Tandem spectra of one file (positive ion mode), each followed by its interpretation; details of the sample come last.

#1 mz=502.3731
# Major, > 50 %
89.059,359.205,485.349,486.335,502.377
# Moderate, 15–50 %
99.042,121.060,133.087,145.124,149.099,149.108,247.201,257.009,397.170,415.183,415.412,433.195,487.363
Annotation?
Tentative composition C27H52NO7+. Some main peaks are unassigned, so the spectrum may be mixed. It comes off at 499 s.

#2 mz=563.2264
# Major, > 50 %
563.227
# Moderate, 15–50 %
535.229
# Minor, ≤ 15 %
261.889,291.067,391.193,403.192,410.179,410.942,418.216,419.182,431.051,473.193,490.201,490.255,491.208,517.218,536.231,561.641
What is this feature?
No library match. Formula: undetermined. Mass differences fit CO to 535.229, CH2O2 to 517.218. It comes off at 545 s.

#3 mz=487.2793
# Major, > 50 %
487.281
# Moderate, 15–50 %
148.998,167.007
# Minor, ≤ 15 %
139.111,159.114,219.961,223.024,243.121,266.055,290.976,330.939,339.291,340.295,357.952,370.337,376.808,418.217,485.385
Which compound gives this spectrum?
Tentative composition C23H45NaO7P+. This ion alone may not settle the call. It comes off at 524 s.

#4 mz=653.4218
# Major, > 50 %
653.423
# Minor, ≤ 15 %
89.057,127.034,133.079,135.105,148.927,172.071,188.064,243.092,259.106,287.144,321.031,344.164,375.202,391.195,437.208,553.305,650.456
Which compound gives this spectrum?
Tentative composition C34H62NaO10+. This ion alone may not settle the call. It comes off at 510 s.

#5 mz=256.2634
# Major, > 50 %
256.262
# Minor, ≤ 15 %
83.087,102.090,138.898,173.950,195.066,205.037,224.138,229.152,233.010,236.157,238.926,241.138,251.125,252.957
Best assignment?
Tentative composition C16H34NO+. It comes off at 547 s.

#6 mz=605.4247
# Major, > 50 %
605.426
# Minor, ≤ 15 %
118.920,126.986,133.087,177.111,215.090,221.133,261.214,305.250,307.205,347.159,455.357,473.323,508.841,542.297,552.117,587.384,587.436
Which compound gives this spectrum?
Tentative composition C30H62NaO10+. This ion alone may not settle the call. It comes off at 507 s.

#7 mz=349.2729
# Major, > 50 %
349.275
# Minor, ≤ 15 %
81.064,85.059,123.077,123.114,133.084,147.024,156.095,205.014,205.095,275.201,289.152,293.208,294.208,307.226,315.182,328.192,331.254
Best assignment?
Tentative composition C22H37O3+. A better scan would help confirm this. It comes off at 502 s.

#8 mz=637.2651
# Major, > 50 %
637.266 [precursor]
# Moderate, 15–50 %
420.186,545.215 [C33H29N4O4+ loss of C3H8O3],574.198 [C34H28N3O6+ loss of C2H9NO],619.253 [C36H35N4O6+ loss of H2O]
# Minor, ≤ 15 %
89.056,249.098,367.117,378.185 [C27H24NO+],433.194,486.167,487.187,527.211,535.304,573.203 [C35H29N2O6+ loss of CH8N2O],573.230 [C31H33N4O7+ loss of C5H4],590.466,610.230
What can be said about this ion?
Tentative composition C36H37N4O7+. Estimated probability 0.59. It comes off at 544 s.

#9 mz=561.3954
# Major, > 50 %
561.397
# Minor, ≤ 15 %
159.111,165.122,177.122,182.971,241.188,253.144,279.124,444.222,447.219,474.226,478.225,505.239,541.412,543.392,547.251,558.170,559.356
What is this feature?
Tentative composition C28H58NaO9+. This ion alone may not settle the call. It comes off at 507 s.

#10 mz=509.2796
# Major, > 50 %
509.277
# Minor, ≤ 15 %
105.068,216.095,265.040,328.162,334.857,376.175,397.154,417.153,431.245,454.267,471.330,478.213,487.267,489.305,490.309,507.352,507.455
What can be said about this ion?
Tentative composition C29H43NaO4P+. This ion alone may not settle the call. It comes off at 533 s.

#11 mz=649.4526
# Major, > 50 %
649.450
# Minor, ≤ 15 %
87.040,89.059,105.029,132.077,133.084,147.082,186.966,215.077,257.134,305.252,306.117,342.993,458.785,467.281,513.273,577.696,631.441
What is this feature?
Tentative composition C32H66NaO11+. This ion alone may not settle the call. It comes off at 506 s.

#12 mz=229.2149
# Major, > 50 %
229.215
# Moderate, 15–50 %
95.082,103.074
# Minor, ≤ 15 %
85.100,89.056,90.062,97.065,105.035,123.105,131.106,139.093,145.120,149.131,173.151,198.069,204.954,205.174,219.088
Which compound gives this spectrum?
The ion is C14H29O2+. A better scan would help confirm this. It comes off at 542 s.

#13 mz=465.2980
# Major, > 50 %
339.288 [C21H39O3+]
# Moderate, 15–50 %
183.043,340.284
# Minor, ≤ 15 %
85.062,95.088,98.983 [H4O4P+],124.121,155.004,201.054,265.252,337.273 [C21H37O3+],340.241,430.732,431.086,462.274,463.184,463.303,465.292 [precursor]
What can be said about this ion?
Tentative composition C23H46O7P+. Estimated probability 0.64. It comes off at 522 s.
Candidates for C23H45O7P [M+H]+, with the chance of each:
- CCCCCCCCC=CCCCCCCCC(=O)OCC(O)COP(=O)(O)OCC, p=0.38
- CCCCCCCCC=CCCCCCCCC(=O)OCC(O)COP(=O)(OC)OC, p=0.17
- something else, p=0.45

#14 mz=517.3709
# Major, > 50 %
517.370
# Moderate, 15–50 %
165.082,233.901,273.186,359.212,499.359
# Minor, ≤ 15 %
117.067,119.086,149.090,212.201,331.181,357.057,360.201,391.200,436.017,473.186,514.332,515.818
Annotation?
The ion is C26H54NaO8+. This ion alone may not settle the call. It comes off at 510 s.

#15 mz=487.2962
# Major, > 50 %
375.172 [C21H28O4P+],431.236 [C25H36O4P+ loss of C4H8],487.295 [precursor]
# Moderate, 15–50 %
263.048,319.110 [C17H20O4P+],376.170,432.237
# Minor, ≤ 15 %
148.130,165.074,183.037,183.077,215.123,264.045,281.052,320.105,339.114,375.120,377.174
Identity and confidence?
C29H44O4P+; most likely C29H43O4P as [M+H]+. No structure assigned. A better scan would help confirm this. Estimated probability 0.81. It comes off at 534 s.
Candidates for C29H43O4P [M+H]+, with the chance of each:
- CC(C)(C)c1cc2c(c(C(C)(C)C)c1)OP(=O)(O)Oc1c(cc(C(C)(C)C)cc1C(C)(C)C)C2, p=0.33
- something else, p=0.67

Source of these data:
Acquired on: maXis 4G
This injection: run type: blank
Data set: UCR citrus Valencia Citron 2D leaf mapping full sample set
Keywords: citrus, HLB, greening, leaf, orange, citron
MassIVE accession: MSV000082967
